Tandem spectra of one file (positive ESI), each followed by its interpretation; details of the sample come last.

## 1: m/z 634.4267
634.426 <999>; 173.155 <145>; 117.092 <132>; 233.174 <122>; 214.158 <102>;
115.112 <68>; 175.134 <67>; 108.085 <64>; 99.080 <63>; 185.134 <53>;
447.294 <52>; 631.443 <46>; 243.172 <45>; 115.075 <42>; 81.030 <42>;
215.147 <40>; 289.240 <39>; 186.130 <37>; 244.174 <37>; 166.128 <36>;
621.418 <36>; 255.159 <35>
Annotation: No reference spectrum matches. No formula scored well. Low-mass fragments fit 117.092 C6H13O2+, 115.112 C7H15O+, 99.080 C6H11O+. It comes off at 8.7 min.

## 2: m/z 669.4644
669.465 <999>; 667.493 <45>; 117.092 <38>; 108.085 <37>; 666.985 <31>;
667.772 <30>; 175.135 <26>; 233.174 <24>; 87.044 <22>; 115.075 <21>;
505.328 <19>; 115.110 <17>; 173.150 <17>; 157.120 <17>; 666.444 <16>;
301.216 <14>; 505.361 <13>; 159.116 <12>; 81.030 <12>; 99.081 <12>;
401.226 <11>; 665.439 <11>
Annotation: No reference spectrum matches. No formula scored well. Low-mass fragments fit 117.092 C6H13O2+, 115.075 C6H11O2+, 99.081 C6H11O+, 87.044 C4H7O2+. It comes off at 8.7 min.

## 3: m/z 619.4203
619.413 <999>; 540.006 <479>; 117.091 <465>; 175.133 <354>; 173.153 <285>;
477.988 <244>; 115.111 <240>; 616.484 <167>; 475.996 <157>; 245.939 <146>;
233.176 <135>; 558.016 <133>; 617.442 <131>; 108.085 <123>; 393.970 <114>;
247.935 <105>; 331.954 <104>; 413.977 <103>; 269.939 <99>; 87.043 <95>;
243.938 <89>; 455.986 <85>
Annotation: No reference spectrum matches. No formula scored well. Low-mass fragments fit 87.043 C4H7O2+. It comes off at 8.7 min.

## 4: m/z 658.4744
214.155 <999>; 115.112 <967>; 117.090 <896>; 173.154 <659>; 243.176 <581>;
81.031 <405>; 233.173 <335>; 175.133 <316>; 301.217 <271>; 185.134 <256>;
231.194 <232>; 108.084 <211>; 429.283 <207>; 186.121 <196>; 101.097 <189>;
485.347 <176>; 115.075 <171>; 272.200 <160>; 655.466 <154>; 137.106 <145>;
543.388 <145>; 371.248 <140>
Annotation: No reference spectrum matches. No formula scored well. Low-mass fragments fit 173.154 C10H21O2+, 115.112 C7H15O+. It comes off at 8.7 min.

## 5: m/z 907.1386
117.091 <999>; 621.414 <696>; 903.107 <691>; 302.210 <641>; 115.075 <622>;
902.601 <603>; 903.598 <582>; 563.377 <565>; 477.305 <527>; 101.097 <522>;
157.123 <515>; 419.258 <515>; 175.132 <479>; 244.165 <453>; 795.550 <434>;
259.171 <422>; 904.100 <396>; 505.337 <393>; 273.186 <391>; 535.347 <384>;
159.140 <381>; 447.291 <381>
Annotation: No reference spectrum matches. No formula scored well. Low-mass fragments fit 157.123 C9H17O2+, 117.091 C6H13O2+, 115.075 C6H11O2+, 101.097 C6H13O+. It comes off at 8.7 min.

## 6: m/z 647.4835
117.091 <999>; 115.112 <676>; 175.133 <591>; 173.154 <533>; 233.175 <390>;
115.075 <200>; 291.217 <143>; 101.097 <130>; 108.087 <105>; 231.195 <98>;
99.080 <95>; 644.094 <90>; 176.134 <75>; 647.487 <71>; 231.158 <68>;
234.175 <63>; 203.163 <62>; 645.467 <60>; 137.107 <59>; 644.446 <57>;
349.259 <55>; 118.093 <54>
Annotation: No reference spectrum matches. Candidate ion formulas, none certain: C34H67N2O9+ 0.42. Low-mass fragments fit 173.154 C10H21O2+, 137.107 C8H13N2+, 115.112 C7H15O+, 115.075 C6H11O2+. It comes off at 8.7 min.

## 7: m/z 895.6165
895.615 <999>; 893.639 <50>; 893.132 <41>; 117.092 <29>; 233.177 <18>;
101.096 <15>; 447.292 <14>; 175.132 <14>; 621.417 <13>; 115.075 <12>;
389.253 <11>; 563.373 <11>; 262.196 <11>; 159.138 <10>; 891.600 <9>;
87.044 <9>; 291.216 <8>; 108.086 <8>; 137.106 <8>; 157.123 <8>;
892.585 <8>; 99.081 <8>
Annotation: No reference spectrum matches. No formula scored well. Low-mass fragments fit 159.138 C9H19O2+, 117.092 C6H13O2+, 101.096 C6H13O+, 99.081 C6H11O+, 87.044 C4H7O2+. It comes off at 8.7 min.

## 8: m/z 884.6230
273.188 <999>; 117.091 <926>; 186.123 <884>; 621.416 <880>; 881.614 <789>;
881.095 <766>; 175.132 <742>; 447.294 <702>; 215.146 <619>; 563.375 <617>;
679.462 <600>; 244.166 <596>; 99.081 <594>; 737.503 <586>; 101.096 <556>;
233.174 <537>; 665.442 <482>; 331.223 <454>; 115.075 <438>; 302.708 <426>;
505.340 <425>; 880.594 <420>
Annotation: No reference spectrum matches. No formula scored well. Low-mass fragments fit 117.091 C6H13O2+, 101.096 C6H13O+, 99.081 C6H11O+. It comes off at 8.8 min.
